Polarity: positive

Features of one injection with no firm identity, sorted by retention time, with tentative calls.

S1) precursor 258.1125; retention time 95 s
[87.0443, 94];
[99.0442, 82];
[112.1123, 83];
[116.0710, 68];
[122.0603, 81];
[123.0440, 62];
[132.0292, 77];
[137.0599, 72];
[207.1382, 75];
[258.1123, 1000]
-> Best ion formula, uncertain: C15H16NO3+.
Annotated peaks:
- 87.0443: C4H7O2+
- 99.0442: C5H7O2+
- 116.0710: C5H10NO2+
- 122.0603: C7H8NO+
- 123.0440: C7H7O2+
- 137.0599: C8H9O2+
- 258.1123: C15H16NO3+ precursor
Possible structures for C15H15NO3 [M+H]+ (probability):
- 0.12 N-[(4-hydroxy-3-methoxyphenyl)methyl]benzamide, COc1cc(CNC(=O)c2ccccc2)ccc1O
- 0.88 none of these

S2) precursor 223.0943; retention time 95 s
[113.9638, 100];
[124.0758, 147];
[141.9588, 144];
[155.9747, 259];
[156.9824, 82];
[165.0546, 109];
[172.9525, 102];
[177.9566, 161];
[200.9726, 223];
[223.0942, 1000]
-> Best ion formula, uncertain: C10H16NaO4+. This scan alone may not settle the call. Some main peaks are unassigned, so the spectrum may be mixed.

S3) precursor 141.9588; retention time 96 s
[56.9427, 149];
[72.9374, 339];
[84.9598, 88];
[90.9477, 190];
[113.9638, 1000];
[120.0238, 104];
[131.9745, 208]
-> Reads as inorganic or metal-containing ion.

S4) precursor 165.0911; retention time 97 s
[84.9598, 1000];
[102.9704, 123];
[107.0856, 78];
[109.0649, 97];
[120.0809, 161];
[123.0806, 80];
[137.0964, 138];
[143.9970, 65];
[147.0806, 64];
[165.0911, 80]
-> Neutral losses: CO to 137.0964. Fragments with one fitting formula: 137.0964 C9H13O+, 123.0806 C8H11O+, 120.0809 C8H10N+, 109.0649 C7H9O+, 107.0856 C8H11+. Possible markers: 120.0809 (phenylalanine immonium).

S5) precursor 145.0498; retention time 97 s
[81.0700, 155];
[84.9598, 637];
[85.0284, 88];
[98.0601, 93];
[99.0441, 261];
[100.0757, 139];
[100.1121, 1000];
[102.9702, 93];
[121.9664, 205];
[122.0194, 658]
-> Composition C6H9O4+; not identified further. Some main peaks are unassigned, so the spectrum may be mixed.

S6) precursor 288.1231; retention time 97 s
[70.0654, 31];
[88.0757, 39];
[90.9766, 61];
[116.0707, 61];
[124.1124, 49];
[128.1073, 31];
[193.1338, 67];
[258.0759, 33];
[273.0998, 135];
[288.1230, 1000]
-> Best ion formula, uncertain: C16H18NO4+.
Annotated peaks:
- 70.0654: C4H8N+
- 88.0757: C4H10NO+
- 116.0707: C5H10NO2+
- 124.1124: C8H14N+
- 258.0759: C14H12NO4+ (C2H6 lost)
- 273.0998: C15H15NO4+•
- 288.1230: C16H18NO4+ precursor

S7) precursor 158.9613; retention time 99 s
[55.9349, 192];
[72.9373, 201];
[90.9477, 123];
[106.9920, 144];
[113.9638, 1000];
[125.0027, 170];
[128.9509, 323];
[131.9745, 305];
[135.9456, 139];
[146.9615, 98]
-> Reads as inorganic or metal-containing ion.

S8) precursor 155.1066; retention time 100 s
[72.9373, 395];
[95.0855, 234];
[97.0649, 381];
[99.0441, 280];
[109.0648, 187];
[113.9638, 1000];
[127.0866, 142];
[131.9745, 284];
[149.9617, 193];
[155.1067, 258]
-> Neutral losses: C2H6O to 109.0648, C4H8 to 99.0441, C2H4O2 to 95.0855. Fragments with one fitting formula: 127.0866 C6H11N2O+, 109.0648 C7H9O+, 99.0441 C5H7O2+, 97.0649 C6H9O+, 95.0855 C7H11+.

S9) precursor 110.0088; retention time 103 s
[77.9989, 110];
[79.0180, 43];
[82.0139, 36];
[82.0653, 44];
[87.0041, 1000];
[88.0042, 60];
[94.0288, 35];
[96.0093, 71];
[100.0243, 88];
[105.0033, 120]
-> Probably not a sample metabolite as such: magnesium adduct ion, MgC3H4NO2+.

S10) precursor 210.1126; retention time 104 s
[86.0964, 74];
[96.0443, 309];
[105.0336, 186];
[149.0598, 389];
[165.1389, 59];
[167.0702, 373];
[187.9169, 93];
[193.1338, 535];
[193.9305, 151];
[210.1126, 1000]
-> Composition C11H16NO3+; not identified further.
Annotated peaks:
- 86.0964: C5H12N+
- 96.0443: C5H6NO+
- 105.0336: C7H5O+
- 149.0598: C9H9O2+ (C2H7NO lost)
- 167.0702: C9H11O3+ (C2H5N lost)
- 210.1126: C11H16NO3+ precursor

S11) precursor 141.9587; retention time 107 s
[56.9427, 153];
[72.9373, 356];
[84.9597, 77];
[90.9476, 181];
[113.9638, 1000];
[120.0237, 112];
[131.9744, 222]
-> Reads as inorganic or metal-containing ion.

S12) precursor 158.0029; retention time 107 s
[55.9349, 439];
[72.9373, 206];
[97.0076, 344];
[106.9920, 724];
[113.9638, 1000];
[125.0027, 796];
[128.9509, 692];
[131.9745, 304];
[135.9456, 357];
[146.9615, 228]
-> Probably not a sample metabolite as such: iron adduct ion, FeC5H10O2+.

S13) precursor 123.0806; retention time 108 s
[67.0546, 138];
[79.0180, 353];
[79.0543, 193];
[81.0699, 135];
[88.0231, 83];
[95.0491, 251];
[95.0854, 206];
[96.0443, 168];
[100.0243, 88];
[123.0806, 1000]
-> C8H11O+; most likely C8H10O as [M+H]+. No structure assigned.
Annotated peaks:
- 67.0546: C5H7+ (C3H4O lost)
- 79.0180: C5H3O+ (C3H8 lost)
- 79.0543: C6H7+ (C2H4O lost)
- 81.0699: C6H9+ (C2H2O lost)
- 95.0491: C6H7O+ (C2H4 lost)
- 95.0854: C7H11+ (CO lost)
- 123.0806: C8H11O+ precursor
Possible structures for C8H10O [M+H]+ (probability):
- 0.12 1-Phenylethanol, CC(O)c1ccccc1
- 0.05 2-Phenylethanol, OCCc1ccccc1
- 0.05 2-Methylbenzyl alcohol, Cc1ccccc1CO
- 0.78 none of these

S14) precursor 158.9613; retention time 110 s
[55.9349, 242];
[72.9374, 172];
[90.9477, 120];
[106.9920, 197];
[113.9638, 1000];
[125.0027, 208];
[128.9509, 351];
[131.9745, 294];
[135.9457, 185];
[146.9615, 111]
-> Reads as inorganic or metal-containing ion.

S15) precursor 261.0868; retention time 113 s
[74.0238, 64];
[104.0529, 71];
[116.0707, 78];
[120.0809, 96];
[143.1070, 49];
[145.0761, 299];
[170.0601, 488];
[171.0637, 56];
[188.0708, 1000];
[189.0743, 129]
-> Tentatively O=C(O)C1Cc2c([nH]c3ccccc23)C(C(=O)O)N1 (C13H12N2O4, [M+H]+).
Annotated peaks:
- 74.0238: C2H4NO2+
- 120.0809: C8H10N+
- 145.0761: C9H9N2+
- 170.0601: C11H8NO+ (C2H5NO3 lost)
- 188.0708: C11H10NO2+ (C2H3NO2 lost)
Possible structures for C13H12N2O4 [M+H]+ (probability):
- 0.70 O=C(O)C1Cc2c([nH]c3ccccc23)C(C(=O)O)N1
- 0.30 none of these

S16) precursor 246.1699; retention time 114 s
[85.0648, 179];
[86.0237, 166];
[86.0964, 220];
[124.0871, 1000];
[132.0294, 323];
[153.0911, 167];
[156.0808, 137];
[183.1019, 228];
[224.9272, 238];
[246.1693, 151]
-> Best ion formula, uncertain: C12H24NO4+. This scan alone may not settle the call.

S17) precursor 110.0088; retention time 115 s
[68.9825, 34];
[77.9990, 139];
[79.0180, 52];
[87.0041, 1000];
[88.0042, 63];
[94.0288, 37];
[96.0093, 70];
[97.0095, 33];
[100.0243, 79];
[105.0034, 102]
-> Probably not a sample metabolite as such: magnesium adduct ion, MgC3H4NO2+.

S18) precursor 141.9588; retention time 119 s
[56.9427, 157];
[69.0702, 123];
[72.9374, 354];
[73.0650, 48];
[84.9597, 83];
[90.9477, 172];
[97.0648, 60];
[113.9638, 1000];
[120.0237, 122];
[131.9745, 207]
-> Reads as inorganic or metal-containing ion.

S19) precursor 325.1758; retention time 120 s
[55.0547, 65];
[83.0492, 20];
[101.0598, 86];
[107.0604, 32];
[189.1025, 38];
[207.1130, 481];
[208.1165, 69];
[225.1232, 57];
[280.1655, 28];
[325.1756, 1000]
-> Best ion formula, uncertain: C16H25N2O5+. This scan alone may not settle the call.
Annotated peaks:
- 55.0547: C4H7+
- 83.0492: C5H7O+
- 101.0598: C5H9O2+
- 107.0604: C6H7N2+
- 189.1025: C11H13N2O+
- 207.1130: C11H15N2O2+
- 225.1232: C11H17N2O3+
- 325.1756: C16H25N2O5+ precursor

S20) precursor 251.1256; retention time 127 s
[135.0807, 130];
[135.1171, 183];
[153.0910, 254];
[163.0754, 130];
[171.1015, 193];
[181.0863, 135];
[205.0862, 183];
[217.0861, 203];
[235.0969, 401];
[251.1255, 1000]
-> Fragments with one fitting formula: 135.1171 C10H15+.

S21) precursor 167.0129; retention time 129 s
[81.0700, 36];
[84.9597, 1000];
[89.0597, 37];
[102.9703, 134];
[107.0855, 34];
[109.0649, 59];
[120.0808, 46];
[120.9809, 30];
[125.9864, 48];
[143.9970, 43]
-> Reads as inorganic or metal-containing ion.

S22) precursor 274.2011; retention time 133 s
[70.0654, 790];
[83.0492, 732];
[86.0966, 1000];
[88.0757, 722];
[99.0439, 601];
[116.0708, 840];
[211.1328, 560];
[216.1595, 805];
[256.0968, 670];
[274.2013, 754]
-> Best ion formula, uncertain: C14H28NO4+.
Annotated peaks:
- 70.0654: C4H8N+
- 83.0492: C5H7O+
- 86.0966: C5H12N+
- 88.0757: C4H10NO+
- 99.0439: C5H7O2+
- 116.0708: C5H10NO2+
- 211.1328: C12H19O3+ (C2H9NO lost)
- 216.1595: C11H22NO3+ (C3H6O lost)
- 274.2013: C14H28NO4+ precursor

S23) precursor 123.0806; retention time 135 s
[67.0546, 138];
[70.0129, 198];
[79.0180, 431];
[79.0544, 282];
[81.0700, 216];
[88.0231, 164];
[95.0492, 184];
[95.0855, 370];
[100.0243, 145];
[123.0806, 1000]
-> C8H11O+; most likely C8H10O as [M+H]+. No structure assigned.
Annotated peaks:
- 67.0546: C5H7+ (C3H4O lost)
- 79.0180: C5H3O+ (C3H8 lost)
- 79.0544: C6H7+ (C2H4O lost)
- 81.0700: C6H9+ (C2H2O lost)
- 95.0492: C6H7O+ (C2H4 lost)
- 95.0855: C7H11+ (CO lost)
- 123.0806: C8H11O+ precursor

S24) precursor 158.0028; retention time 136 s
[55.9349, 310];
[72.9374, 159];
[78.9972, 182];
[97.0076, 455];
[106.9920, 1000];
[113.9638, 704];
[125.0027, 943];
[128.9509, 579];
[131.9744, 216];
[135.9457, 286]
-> Reads as inorganic or metal-containing ion.

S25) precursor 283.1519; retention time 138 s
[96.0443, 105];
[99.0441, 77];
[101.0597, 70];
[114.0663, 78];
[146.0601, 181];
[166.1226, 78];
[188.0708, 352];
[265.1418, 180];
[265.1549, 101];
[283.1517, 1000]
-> Neutral losses: H2O to 265.1418. Fragments with one fitting formula: 114.0663 C4H8N3O+, 101.0597 C5H9O2+, 99.0441 C5H7O2+, 96.0443 C5H6NO+.

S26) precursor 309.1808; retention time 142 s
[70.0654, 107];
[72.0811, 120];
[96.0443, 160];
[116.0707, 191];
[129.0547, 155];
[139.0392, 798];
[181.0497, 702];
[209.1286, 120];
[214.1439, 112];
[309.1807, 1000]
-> C16H25N2O4+; most likely C16H24N2O4 as [M+H]+. No structure assigned. This scan alone may not settle the call.
Annotated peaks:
- 70.0654: C4H8N+
- 72.0811: C4H10N+
- 96.0443: C5H6NO+
- 116.0707: C5H10NO2+
- 129.0547: C6H9O3+
- 139.0392: C7H7O3+
- 181.0497: C9H9O4+
- 209.1286: C11H17N2O2+
- 214.1439: C11H20NO3+ (C5H5NO lost)
- 309.1807: C16H25N2O4+ precursor

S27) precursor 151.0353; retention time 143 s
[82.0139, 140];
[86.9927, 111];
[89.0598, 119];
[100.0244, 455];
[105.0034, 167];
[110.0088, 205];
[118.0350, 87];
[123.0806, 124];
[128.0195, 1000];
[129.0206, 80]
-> Probably not a sample metabolite as such: magnesium adduct ion, MgC5H7N2O2+.

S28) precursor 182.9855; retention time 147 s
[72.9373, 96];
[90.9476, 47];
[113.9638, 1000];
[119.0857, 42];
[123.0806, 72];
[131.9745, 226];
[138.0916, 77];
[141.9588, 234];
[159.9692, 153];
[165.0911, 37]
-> Reads as inorganic or metal-containing ion.

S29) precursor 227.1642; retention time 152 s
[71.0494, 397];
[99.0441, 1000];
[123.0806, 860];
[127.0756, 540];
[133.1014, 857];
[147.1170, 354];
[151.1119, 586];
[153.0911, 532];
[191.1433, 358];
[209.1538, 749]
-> Neutral losses: H2O to 209.1538, 2 H2O to 191.1433. Fragments with one fitting formula: 151.1119 C10H15O+, 127.0756 C7H11O2+, 123.0806 C8H11O+, 99.0441 C5H7O2+, 71.0494 C4H7O+.

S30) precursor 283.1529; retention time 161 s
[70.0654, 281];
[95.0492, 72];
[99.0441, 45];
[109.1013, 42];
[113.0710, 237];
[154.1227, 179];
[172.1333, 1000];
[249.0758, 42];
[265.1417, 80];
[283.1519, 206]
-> Fragments with one fitting formula: 154.1227 C9H16NO+, 113.0710 C5H9N2O+, 95.0492 C6H7O+, 70.0654 C4H8N+. Possible markers: 70.0654 (proline immonium).

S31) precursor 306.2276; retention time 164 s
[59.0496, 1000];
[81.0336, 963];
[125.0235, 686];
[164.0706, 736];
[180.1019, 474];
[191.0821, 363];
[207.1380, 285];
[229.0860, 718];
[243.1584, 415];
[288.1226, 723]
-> Best ion formula, uncertain: C15H32NO5+. This scan alone may not settle the call.
Annotated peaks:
- 59.0496: C3H7O+
- 81.0336: C5H5O+
- 125.0235: C6H5O3+
- 207.1380: C13H19O2+ (C2H13NO3 lost)
- 243.1584: C13H23O4+ (C2H9NO lost)

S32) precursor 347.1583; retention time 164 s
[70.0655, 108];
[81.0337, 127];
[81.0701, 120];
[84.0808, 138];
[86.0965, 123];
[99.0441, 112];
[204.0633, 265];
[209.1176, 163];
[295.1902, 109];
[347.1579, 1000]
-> Fragments with one fitting formula: 99.0441 C5H7O2+, 86.0965 C5H12N+, 84.0808 C5H10N+, 81.0701 C6H9+, 81.0337 C5H5O+, 70.0655 C4H8N+. Possible markers: 86.0965 (leucine or isoleucine immonium), 84.0808 (lysine or pipecolate immonium), 70.0655 (proline immonium). Ranked ion formulas (unconfirmed): C16H24N2NaO5+ (95% of fragment height).

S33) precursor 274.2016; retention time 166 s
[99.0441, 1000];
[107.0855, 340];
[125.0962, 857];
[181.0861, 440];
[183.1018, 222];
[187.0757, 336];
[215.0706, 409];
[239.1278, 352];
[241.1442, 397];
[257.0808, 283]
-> Best ion formula, uncertain: C14H28NO4+.
Annotated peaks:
- 99.0441: C5H7O2+
- 107.0855: C8H11+
- 125.0962: C8H13O+

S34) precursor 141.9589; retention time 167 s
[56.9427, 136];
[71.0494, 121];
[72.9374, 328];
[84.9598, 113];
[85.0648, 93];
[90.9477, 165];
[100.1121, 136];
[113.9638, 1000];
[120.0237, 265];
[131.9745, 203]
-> Reads as inorganic or metal-containing ion.
